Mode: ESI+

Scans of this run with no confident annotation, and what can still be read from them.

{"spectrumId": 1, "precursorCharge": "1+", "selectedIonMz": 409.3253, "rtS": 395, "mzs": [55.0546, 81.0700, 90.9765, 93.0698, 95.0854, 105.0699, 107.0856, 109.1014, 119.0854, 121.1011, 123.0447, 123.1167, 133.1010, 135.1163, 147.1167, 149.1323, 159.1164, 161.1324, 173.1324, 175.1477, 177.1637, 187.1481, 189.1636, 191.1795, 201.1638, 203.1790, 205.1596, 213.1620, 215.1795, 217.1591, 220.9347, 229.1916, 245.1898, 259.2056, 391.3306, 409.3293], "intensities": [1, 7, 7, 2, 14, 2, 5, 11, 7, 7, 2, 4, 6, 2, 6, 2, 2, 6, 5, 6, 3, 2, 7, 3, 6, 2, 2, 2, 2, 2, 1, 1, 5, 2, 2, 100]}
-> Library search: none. Tentative formulas, best first: C24H45N2OS+, score 0.17. By mass alone: 173.1324 C13H17+, 161.1324 C12H17+, 159.1164 C12H15+, 149.1323 C11H17+, 147.1167 C11H15+, 135.1163 C10H15+, 133.1010 C10H13+, 123.1167 C9H15+, 123.0447 C7H7O2+, 121.1011 C9H13+, 119.0854 C9H11+, 109.1014 C8H13+, 107.0856 C8H11+, 105.0699 C8H9+, 95.0854 C7H11+, 93.0698 C7H9+, 81.0700 C6H9+, 55.0546 C4H7+.

{"spectrumId": 2, "precursorCharge": "1+", "selectedIonMz": 583.3738, "rtS": 395, "mzs": [81.0810, 146.0602, 147.0639, 161.9444, 174.0553, 192.0656, 195.8207, 357.2809, 515.3102], "intensities": [3, 55, 4, 4, 44, 100, 3, 7, 5], "ann": ["", "C9H8NO+", "", "", "C10H8NO2+", "C10H10NO3+", "", "C24H37O2+", "C29H43N2O6+ (loss of C5H8)"]}
-> Ion C34H51N2O6+, likely [M+NH4]+ of C34H47NO6; structure open. Class: Steroids and steroid derivatives. (p = 0.82).
Possible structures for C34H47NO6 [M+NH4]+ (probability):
CC(CCC(=O)O)C1CCC2C3C(O)CC4CC(OC(=O)CC5C(=O)Nc6ccccc65)CCC4(C)C3CCC12C (in silico) 13%
CC(CCC(=O)O)C1CCC2C3CC(O)C4CC(OC(=O)CC5C(=O)Nc6ccccc65)CCC4(C)C3CCC12C (in silico) 7%
none of these 80%

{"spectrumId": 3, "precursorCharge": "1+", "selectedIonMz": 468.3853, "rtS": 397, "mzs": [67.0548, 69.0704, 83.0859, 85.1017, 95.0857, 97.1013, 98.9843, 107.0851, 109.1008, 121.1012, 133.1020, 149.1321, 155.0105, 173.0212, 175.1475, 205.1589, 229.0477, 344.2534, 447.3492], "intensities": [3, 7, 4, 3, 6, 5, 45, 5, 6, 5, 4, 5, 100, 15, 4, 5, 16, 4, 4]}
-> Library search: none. No formula scored well. By mass alone: 109.1008 C8H13+, 95.0857 C7H11+, 69.0704 C5H9+.

{"spectrumId": 4, "precursorCharge": "1+", "selectedIonMz": 441.2248, "rtS": 398, "mzs": [57.0704, 69.0702, 81.0701, 83.0856, 89.0599, 90.9764, 93.0700, 95.0857, 107.0855, 109.1014, 111.0803, 115.0366, 119.0853, 121.1017, 123.1171, 133.0858, 133.1019, 135.1171, 145.1013, 147.1172, 149.1327, 151.0751, 155.0106, 159.1169, 163.1485, 165.0911, 173.1327, 175.1485, 177.1642, 187.1485, 189.1638, 201.1643, 203.1799, 233.1538, 247.1691, 441.2256], "intensities": [3, 3, 12, 2, 4, 9, 4, 18, 11, 15, 2, 23, 4, 21, 5, 5, 8, 4, 10, 5, 13, 3, 8, 3, 2, 22, 4, 5, 18, 5, 4, 12, 11, 4, 4, 100], "ann": ["C4H9+", "C5H9+", "C6H9+", "C6H11+", "", "", "C7H9+", "C7H11+", "C8H11+", "C8H13+", "C7H11O+", "C3H8NaO3+", "C9H11+", "C9H13+", "C9H15+", "", "C10H13+", "C10H15+", "C11H13+", "C11H15+", "C11H17+", "C9H11O2+", "", "C12H15+", "C12H19+", "C10H13O2+", "C13H17+", "C13H19+", "C13H21+", "C14H19+", "C14H21+", "C15H21+", "C15H23+", "C15H21O2+", "C16H23O2+ (loss of C8H11NaO4)", "C24H34NaO6+ precursor"]}
-> Ion C24H34NaO6+, likely [M+Na]+ of C24H34O6; structure open. Class: Prenol lipids. This ion alone may not settle the call. (p = 0.78)

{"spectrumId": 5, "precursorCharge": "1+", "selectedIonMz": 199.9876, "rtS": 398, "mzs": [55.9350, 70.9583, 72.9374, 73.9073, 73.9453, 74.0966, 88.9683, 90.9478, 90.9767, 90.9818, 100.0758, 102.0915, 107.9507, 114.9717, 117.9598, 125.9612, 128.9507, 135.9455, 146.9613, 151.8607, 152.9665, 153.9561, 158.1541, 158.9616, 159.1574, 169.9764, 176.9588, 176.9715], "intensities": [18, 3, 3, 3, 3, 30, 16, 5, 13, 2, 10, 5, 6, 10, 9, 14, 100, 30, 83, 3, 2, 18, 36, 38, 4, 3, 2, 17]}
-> Likely iron adduct ion: FeC5H8N2O3+. (p = 0.93)

{"spectrumId": 6, "precursorCharge": "1+", "selectedIonMz": 399.3257, "rtS": 399, "mzs": [55.0549, 57.0704, 81.0701, 83.0858, 85.0286, 93.0700, 95.0854, 97.1013, 101.0963, 107.0857, 109.1014, 119.0857, 121.1010, 123.1170, 133.1018, 135.1167, 145.1014, 147.1172, 149.1327, 161.1330, 163.1484, 173.1329, 175.1480, 187.1488, 189.1631, 199.0726, 201.1640, 203.1800, 215.1802, 237.1849, 243.2110, 257.2270, 289.2170, 299.1616, 317.2479, 399.3255], "intensities": [17, 38, 34, 32, 20, 18, 44, 23, 15, 21, 31, 21, 28, 15, 24, 34, 7, 34, 28, 39, 19, 14, 31, 9, 24, 46, 14, 20, 40, 8, 18, 7, 20, 20, 14, 100], "ann": ["C4H7+", "C4H9+", "C6H9+", "C6H11+", "C4H5O2+", "C7H9+", "C7H11+", "C7H13+", "C6H13O+", "C8H11+", "C8H13+", "C9H11+", "C9H13+", "C9H15+", "C10H13+", "C10H15+", "C11H13+", "C11H15+", "C11H17+", "C12H17+", "C12H19+", "C13H17+", "C13H19+", "C14H19+", "C14H21+", "", "C15H21+ (loss of C12H22O2)", "C15H23+ (loss of C12H20O2)", "C16H23+ (loss of C11H20O2)", "C15H25O2+ (loss of C12H18)", "C18H27+ (loss of C9H16O2)", "C19H29+ (loss of C8H14O2)", "C19H29O2+ (loss of C8H14)", "", "C21H33O2+ (loss of C6H10)", "C27H43O2+ precursor"]}
-> Ion C27H43O2+, likely [M+H-2H2O]+ of C27H46O4; structure open. (p = 0.73).
Possible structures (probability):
3beta,7beta-Dihydroxy-5beta-cholestan-26-oic acid, CC(CCCC(C)C1CCC2C3C(O)CC4CC(O)CCC4(C)C3CCC12C)C(=O)O as [M+H-2H2O]+ 21%
3-hydroxy-5-cholestenoic acid, CC(CCCC(C)C1CCC2C3CC=C4CC(O)CCC4(C)C3CCC12C)C(=O)O as [M+H-H2O]+ 20%
none of these 59%

{"spectrumId": 7, "precursorCharge": "1+", "selectedIonMz": 452.2823, "rtS": 399, "mzs": [69.0495, 69.0703, 74.0062, 81.0702, 89.0597, 90.9766, 93.0700, 95.0855, 105.0700, 107.0857, 109.1012, 115.0368, 119.0859, 120.0116, 120.9952, 121.1013, 123.1169, 135.1163, 138.0223, 149.1327, 161.1328, 162.0220, 163.1328, 180.0324, 189.1624, 203.1793, 229.1960, 245.8519, 357.2800, 399.3263, 410.7702], "intensities": [2, 5, 30, 22, 3, 3, 6, 25, 5, 13, 16, 4, 3, 20, 3, 6, 6, 7, 14, 12, 5, 100, 4, 6, 3, 4, 3, 3, 5, 31, 3], "ann": ["", "C5H9+", "C2H4NS+", "C6H9+", "", "", "C7H9+", "C7H11+", "C8H9+", "C8H11+", "C8H13+", "", "", "C3H6NO2S+", "", "C9H13+", "C9H15+", "C10H15+", "C3H8NO3S+", "C11H17+", "C12H17+", "C5H8NO3S+", "", "C5H10NO4S+", "", "C15H23+", "", "", "C24H37O2+ (loss of CH5NO2S)", "", ""]}
-> Tentatively CC(=O)NC(CS(=O)CC=C(C)CCC=C(C)CCC=C(C)CCC=C(C)C)C(=O)O (C25H41NO4S, [M+H]+). (p = 0.51).
Possible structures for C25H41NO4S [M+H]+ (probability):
CC(=O)NC(CS(=O)CC=C(C)CCC=C(C)CCC=C(C)CCC=C(C)C)C(=O)O 51%
none of these 49%

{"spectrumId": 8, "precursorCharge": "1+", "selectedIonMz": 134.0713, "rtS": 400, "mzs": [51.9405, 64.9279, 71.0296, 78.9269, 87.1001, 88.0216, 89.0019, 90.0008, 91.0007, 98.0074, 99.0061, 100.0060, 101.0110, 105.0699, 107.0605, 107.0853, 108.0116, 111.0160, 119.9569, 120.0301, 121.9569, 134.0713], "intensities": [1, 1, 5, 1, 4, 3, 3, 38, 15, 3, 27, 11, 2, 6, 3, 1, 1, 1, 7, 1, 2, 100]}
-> Ion formula C7H8N3+; adduct and structure open. A better scan would help confirm this.

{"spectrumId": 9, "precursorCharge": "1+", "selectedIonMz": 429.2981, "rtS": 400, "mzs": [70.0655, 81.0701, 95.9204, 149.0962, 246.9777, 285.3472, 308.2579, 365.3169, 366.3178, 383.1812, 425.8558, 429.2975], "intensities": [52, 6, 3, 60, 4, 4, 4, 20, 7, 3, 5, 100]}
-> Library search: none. No formula scored well. By mass alone: 81.0701 C6H9+, 70.0655 C4H8N+. Possible markers: 70.0655 (proline immonium).

{"spectrumId": 10, "precursorCharge": "1+", "selectedIonMz": 332.3305, "rtS": 403, "mzs": [58.0655, 91.0544, 119.0856, 120.0889, 128.9544, 149.0598, 212.2372, 283.7306, 332.3311], "intensities": [3, 3, 100, 4, 2, 19, 13, 2, 42], "ann": ["", "", "C9H11+", "", "", "", "C14H30N+ (loss of C9H12)", "", "C23H42N+ precursor"]}
-> Likely dodecyl-[(4-ethylphenyl)methyl]-dimethylazanium, CCCCCCCCCCCC[N+](C)(C)Cc1ccc(CC)cc1 or a close isomer (C23H42N, [M]+). Class: Benzene and substituted derivatives. (p = 0.75).
Possible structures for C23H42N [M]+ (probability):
dodecyl-[(4-ethylphenyl)methyl]-dimethylazanium, CCCCCCCCCCCC[N+](C)(C)Cc1ccc(CC)cc1 75%
none of these 25%

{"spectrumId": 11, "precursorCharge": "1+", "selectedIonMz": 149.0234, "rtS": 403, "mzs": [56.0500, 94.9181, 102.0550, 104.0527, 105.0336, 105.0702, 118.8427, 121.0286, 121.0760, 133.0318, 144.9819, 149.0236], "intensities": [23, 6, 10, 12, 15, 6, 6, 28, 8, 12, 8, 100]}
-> Ion formula C8H5O3+; adduct and structure open. A better scan would help confirm this.

{"spectrumId": 12, "precursorCharge": "1+", "selectedIonMz": 401.2680, "rtS": 407, "mzs": [58.0040, 81.0702, 91.9302, 95.0855, 107.0859, 123.0820, 135.1171, 150.0680, 151.0756, 152.0792, 189.0914, 191.1067, 401.2663], "intensities": [3, 5, 4, 5, 5, 3, 5, 4, 100, 5, 5, 20, 15], "ann": ["", "C6H9+", "", "C7H11+", "C8H11+", "", "C10H15+", "", "C9H11O2+", "", "C12H13O2+", "C12H15O2+", "C25H37O4+ precursor"]}
-> Ion C25H37O4+, likely [M+H]+ of C25H36O4; structure open. Class: Prenol lipids. (p = 0.88).
Possible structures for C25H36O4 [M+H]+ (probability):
11'-carboxy-gamma-tocotrienol, CC(=CCCC1(C)CCc2cc(O)c(C)c(C)c2O1)CCC=C(C)CCC(=O)O 51%
CCCOC(=O)C(C)=CCCC(C)=CCCC1(C)CCc2cc(O)cc(C)c2O1 8%
none of these 41%

{"spectrumId": 13, "precursorCharge": "1+", "selectedIonMz": 325.2374, "rtS": 408, "mzs": [57.0703, 74.0603, 77.8863, 79.0541, 81.0701, 97.1013, 107.0854, 131.0851, 184.8889, 264.2687, 265.2698, 293.2111], "intensities": [6, 5, 5, 5, 7, 7, 7, 6, 26, 41, 12, 100], "ann": ["C4H9+", "", "", "C6H7+", "C6H9+", "C7H13+", "C8H11+", "C10H11+ (loss of C9H22O4)", "", "", "", "C18H29O3+ (loss of CH4O)"]}
-> A weak lead: FA 18:3;O2 methyl ester, C19H32O4, [M+H]+. A better scan would help confirm this. (p = 0.61)

{"spectrumId": 14, "precursorCharge": "1+", "selectedIonMz": 194.1174, "rtS": 408, "mzs": [58.0656, 107.0490, 135.0440, 136.0474, 194.1176], "intensities": [16, 3, 56, 2, 100], "ann": ["C3H8N+ (loss of C8H8O2)", "C7H7O+ (loss of C4H9NO)", "C8H7O2+ (loss of C3H9N)", "", "C11H16NO2+ precursor"]}
-> Tentatively (4-carboxyphenyl)methyl-trimethylazanium, C[N+](C)(C)Cc1ccc(C(=O)O)cc1 (C11H16NO2, [M]+). (p = 0.58).
Possible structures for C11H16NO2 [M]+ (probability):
(4-carboxyphenyl)methyl-trimethylazanium, C[N+](C)(C)Cc1ccc(C(=O)O)cc1 58%
(3-carboxyphenyl)methyl-trimethylazanium, C[N+](C)(C)Cc1cccc(C(=O)O)c1 6%
none of these 36%

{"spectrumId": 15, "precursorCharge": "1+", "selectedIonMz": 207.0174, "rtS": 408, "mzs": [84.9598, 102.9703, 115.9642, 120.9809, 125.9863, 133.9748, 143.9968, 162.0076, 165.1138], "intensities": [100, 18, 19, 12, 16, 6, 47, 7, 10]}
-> Reads as inorganic or metal-containing ion. (p = 0.80)

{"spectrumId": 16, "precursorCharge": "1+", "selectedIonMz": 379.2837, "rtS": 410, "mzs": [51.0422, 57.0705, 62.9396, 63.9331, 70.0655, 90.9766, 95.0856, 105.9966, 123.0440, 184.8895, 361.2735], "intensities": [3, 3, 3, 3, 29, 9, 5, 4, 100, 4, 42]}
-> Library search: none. No formula scored well. Mass differences fit H2O to 361.2735. By mass alone: 95.0856 C7H11+, 70.0655 C4H8N+. Possible markers: 70.0655 (proline immonium).
